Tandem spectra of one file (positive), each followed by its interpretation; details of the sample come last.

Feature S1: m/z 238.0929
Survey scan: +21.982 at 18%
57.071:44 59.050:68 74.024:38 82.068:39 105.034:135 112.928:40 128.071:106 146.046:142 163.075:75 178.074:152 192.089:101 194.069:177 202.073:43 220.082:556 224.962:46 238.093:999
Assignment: C9H12N5O3+; most likely C9H11N5O3 as [M+H]+. No structure assigned. It comes off at 2.4 min. CE 30.

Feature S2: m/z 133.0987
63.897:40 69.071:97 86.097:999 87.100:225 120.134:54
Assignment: Fragments with one fitting formula: 86.097 C5H12N+, 69.071 C5H9+. Often a marker: 86.097 (leucine or isoleucine immonium); isomers are possible. It comes off at 2.5 min. CE 30.

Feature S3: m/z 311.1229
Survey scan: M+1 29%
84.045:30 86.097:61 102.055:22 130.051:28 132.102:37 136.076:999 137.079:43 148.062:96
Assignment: Tentatively tyrosylglutamic acid, NC(Cc1ccc(O)cc1)C(=O)NC(CCC(=O)O)C(=O)O or a related isomer (C14H18N2O6, [M+H]+). Class: Carboxylic acids and derivatives. It comes off at 2.5 min. CE 30.
Possible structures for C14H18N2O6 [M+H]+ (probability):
  tyrosylglutamic acid, NC(Cc1ccc(O)cc1)C(=O)NC(CCC(=O)O)C(=O)O 0.68
  none of these 0.32
Assigned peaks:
  148.062 C5H10NO4+
  136.076 C8H10NO+
  86.097 C5H12N+

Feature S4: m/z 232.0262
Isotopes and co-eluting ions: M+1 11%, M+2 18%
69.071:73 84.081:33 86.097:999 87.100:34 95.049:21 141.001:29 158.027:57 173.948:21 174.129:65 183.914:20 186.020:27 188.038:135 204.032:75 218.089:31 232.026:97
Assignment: Mass differences fit CO2 to 188.038. It comes off at 2.5 min. CE 30.

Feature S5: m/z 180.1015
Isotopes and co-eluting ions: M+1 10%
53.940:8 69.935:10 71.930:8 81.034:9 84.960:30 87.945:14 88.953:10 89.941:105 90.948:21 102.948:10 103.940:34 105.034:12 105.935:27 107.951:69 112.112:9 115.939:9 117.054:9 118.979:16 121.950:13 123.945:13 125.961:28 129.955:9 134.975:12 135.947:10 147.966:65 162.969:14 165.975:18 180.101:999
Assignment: Fragments with one fitting formula: 81.034 C5H5O+. It comes off at 2.5 min. CE 30.

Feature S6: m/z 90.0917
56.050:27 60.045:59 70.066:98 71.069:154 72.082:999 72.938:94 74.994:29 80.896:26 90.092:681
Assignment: C4H12NO+; most likely C4H11NO as [M+H]+. No structure assigned. It comes off at 2.5 min. CE 30.
Possible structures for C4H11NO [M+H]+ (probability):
  Dimethylethanolamine, CN(C)CCO 0.29
  2-(ethylamino)ethanol, CCNCCO 0.04
  none of these 0.67
Assigned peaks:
  90.092 C4H12NO+ precursor
  72.082 C4H10N+ loss of H2O
  60.045 C2H6NO+ loss of C2H6

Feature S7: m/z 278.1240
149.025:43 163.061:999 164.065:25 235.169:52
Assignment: Ranked ion formulas (unconfirmed): C12H24NO2S2+ 0.24. It comes off at 2.5 min. CE 30.

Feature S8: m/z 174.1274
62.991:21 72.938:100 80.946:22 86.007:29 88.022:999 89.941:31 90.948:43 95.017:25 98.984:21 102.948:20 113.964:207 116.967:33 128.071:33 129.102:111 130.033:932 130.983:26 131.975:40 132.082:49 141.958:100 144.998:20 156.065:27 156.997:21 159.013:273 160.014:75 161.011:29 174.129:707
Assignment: Ion formula probably C12H16N+. The call may need more than this one scan. Some main peaks are unassigned, so the spectrum may be mixed. The spectrum may be mixed. It comes off at 2.6 min. CE 30.

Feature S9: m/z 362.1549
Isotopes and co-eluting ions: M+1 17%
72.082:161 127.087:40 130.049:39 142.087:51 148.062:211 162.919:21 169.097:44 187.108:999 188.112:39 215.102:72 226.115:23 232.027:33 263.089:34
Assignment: Tentatively Asp-Val-Glu, CC(C)C(NC(=O)C(N)CC(=O)O)C(=O)NC(CCC(=O)O)C(=O)O or a related isomer (C14H23N3O8, [M+H]+). Class: Polypeptides. It comes off at 2.6 min. CE 30.
Possible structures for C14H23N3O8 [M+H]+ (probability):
  Asp-Val-Glu, CC(C)C(NC(=O)C(N)CC(=O)O)C(=O)NC(CCC(=O)O)C(=O)O 0.42
  Val-Asp-Glu, CC(C)C(N)C(=O)NC(CC(=O)O)C(=O)NC(CCC(=O)O)C(=O)O 0.07
  none of these 0.51
Assigned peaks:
  187.108 C8H15N2O3+
  169.097 C8H13N2O2+
  148.062 C5H10NO4+
  142.087 C7H12NO2+
  127.087 C6H11N2O+
  72.082 C4H10N+

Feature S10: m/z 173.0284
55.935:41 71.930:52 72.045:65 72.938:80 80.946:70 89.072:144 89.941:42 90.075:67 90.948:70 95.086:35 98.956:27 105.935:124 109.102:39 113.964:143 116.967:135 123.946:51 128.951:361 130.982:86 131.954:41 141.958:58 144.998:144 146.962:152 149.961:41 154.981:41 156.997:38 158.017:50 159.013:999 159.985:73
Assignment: Likely inorganic or metal-containing ion. It comes off at 2.6 min. CE 30.

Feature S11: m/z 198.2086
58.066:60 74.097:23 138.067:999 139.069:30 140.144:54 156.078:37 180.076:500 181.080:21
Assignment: Fragments with one fitting formula: 140.144 C9H18N+. The spectrum may be mixed. It comes off at 2.6 min. CE 30.

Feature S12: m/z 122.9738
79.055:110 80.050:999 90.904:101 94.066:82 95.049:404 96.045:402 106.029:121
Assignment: No confident match or formula. It comes off at 2.7 min. CE 30.

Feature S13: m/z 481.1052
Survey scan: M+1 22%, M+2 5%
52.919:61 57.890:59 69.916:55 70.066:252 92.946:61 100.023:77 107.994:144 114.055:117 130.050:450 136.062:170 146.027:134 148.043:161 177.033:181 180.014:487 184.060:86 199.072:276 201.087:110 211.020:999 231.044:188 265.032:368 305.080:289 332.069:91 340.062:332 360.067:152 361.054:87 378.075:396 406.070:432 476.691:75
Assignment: Fragments with one fitting formula: 136.062 C5H6N5+, 114.055 C5H8NO2+. Often a marker: 136.062 (protonated adenine); isomers are possible. It comes off at 2.8 min. CE 30.

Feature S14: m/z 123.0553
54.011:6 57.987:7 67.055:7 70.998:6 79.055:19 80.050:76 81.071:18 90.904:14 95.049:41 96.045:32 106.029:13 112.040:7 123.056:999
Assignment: Likely Nicotinamide, NC(=O)c1cccnc1 or a close isomer (C6H6N2O, [M+H]+). Class: Pyridines and derivatives. It comes off at 2.9 min. CE 30.
Possible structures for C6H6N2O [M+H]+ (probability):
  Nicotinamide, NC(=O)c1cccnc1 0.43
  Isonicotinamide, NC(=O)c1ccncc1 0.05
  none of these 0.52
Assigned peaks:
  123.056 C6H7N2O+ precursor
  106.029 C6H4NO+ loss of NH3
  96.045 C5H6NO+ loss of HCN
  80.050 C5H6N+ loss of HNCO
  67.055 C5H7+ loss of CN2O

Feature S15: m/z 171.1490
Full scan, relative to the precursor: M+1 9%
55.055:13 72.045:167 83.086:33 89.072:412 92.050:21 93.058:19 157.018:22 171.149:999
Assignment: Tentatively 3-Cyclohexyl-1,1-dimethylurea, CN(C)C(=O)NC1CCCCC1 (C9H18N2O, [M+H]+). It comes off at 3.0 min. CE 30.
Possible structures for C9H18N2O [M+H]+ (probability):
  3-Cyclohexyl-1,1-dimethylurea, CN(C)C(=O)NC1CCCCC1 0.66
  none of these 0.34
Assigned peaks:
  171.149 C9H19N2O+ precursor
  92.050 C6H6N+ loss of C3H13NO
  89.072 C3H9N2O+ loss of C6H10
  83.086 C6H11+ loss of C3H8N2O
  72.045 C3H6NO+ loss of C6H13N

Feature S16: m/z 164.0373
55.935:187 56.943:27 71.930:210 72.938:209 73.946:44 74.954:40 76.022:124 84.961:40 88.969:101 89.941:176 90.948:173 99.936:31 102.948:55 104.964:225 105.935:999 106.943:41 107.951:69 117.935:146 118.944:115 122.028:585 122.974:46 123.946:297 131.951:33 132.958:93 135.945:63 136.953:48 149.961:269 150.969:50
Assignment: C5H10NO3S+; most likely C5H9NO3S as [M+H]+. No structure assigned. Some main peaks are unassigned, so the spectrum may be mixed. It comes off at 3.0 min. CE 30.

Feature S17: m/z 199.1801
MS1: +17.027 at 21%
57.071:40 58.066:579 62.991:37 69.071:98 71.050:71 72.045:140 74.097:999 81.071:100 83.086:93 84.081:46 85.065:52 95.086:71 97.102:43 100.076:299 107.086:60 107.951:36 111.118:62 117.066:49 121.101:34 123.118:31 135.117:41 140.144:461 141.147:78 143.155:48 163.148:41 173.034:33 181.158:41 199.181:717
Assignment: Ion formula probably C11H23N2O+. It comes off at 3.0 min. CE 30.
Assigned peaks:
  199.181 C11H23N2O+ precursor
  143.155 C8H19N2+ loss of C3H4O
  140.144 C9H18N+ loss of C2H5NO
  135.117 C10H15+ loss of CH8N2O
  111.118 C8H15+ loss of C3H8N2O
  107.086 C8H11+ loss of C3H12N2O
  100.076 C5H10NO+ loss of C6H13N
  97.102 C7H13+
  95.086 C7H11+
  85.065 C5H9O+
  84.081 C5H10N+
  83.086 C6H11+
  81.071 C6H9+
  74.097 C4H12N+
  72.045 C3H6NO+
  71.050 C4H7O+
  69.071 C5H9+
  58.066 C3H8N+

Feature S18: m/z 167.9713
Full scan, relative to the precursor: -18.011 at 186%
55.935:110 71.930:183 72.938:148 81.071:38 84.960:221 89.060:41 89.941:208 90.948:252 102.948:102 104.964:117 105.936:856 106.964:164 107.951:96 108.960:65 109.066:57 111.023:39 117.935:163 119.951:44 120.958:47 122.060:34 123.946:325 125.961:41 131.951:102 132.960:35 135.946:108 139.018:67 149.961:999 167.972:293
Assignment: Likely inorganic or metal-containing ion. It comes off at 3.1 min. CE 30.

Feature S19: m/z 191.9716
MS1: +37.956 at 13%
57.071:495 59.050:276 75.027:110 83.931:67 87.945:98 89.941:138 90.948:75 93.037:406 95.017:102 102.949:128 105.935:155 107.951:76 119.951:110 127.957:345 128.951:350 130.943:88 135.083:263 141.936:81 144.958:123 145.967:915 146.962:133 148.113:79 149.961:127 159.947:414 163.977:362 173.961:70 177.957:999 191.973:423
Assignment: Likely inorganic or metal-containing ion. It comes off at 3.1 min. CE 30.

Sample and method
Species: Homo sapiens
Acquired on: Agilent 6545 QTOF
Extract: 80% methanol
Material: breast cancer cells
Strain: MDA-MB-231
Genotype: KDM2B knockdown (shKDM2B)
This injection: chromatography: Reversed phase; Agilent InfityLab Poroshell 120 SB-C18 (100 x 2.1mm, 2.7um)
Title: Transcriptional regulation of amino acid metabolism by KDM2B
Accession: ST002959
